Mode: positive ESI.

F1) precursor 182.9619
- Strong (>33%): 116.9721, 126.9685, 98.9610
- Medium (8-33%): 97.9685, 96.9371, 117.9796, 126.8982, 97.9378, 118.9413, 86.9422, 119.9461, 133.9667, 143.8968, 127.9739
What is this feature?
Losses from the precursor: C4H8 to 126.8982. Retention time: 1.8 min.

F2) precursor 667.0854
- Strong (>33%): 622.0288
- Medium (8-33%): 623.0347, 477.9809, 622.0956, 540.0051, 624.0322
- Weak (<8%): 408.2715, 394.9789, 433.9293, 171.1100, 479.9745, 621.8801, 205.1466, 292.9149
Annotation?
Losses from the precursor: C2H7N to 622.0288. Retention time: 1.9 min.

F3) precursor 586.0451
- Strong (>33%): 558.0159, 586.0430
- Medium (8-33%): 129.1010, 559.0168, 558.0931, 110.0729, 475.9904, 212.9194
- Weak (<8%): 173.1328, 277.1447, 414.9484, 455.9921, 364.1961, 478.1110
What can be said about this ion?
Losses from the precursor: C2H4 to 558.0159. Retention time: 3.0 min.

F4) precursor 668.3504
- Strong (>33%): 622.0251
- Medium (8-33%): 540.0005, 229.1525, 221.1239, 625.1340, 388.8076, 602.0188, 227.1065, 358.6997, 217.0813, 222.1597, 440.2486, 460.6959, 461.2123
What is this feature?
Ion formula probably C31H50N5O11+. Another ion of the same compound would help confirm this. Some main peaks are unassigned, so the spectrum may be mixed. Retention time: 3.4 min.

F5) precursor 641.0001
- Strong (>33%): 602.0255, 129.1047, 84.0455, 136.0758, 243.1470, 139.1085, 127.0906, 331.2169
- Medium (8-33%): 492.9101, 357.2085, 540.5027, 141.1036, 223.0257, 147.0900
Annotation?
Fragments with one fitting formula: 84.0455 C4H6NO+. Commonly read as 84.0455 (glutamate or glutamine fragment), though other structures fit. Retention time: 3.8 min.

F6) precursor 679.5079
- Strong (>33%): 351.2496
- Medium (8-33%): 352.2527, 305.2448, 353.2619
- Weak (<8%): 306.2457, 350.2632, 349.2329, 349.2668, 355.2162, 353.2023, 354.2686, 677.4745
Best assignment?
Ranked ion formulas (unconfirmed): C40H72O6P+ 0.09. Retention time: 8.1 min.

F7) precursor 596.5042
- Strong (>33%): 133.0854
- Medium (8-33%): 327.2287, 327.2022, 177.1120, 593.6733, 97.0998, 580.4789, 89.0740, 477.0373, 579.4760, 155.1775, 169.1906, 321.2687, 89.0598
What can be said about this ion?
Losses from the precursor: NH3 to 579.4760. Fragments with one fitting formula: 97.0998 C7H13+, 89.0598 C4H9O2+. Retention time: 9.6 min.

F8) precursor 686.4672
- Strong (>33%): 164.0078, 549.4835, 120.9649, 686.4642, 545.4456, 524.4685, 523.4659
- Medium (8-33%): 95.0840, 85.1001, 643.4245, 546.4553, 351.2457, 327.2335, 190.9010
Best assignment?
Losses from the precursor: C2H8NO4P to 545.4456. Fragments with one fitting formula: 85.1001 C6H13+. Retention time: 9.9 min.

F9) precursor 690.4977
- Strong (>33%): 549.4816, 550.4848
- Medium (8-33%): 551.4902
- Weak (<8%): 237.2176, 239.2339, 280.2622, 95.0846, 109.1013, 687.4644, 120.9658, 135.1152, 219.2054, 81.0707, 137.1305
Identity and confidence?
Ion C37H73NO8P+, likely [M+H]+ of C37H72NO8P; structure open. (p = 0.94). Retention time: 14.0 min.
Peak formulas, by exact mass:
- 95.0846 = C7H11+
- 109.1013 = C8H13+
- 280.2622 = C18H34NO+

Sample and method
Source given for the study: environmental samples
MS platform: maXis
Preparation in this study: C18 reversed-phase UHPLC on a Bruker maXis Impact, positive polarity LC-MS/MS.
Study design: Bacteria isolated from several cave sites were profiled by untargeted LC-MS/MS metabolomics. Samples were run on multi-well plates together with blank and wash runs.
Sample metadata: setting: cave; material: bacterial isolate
Project: Cave Bacteria Metabolic Profiling
Repository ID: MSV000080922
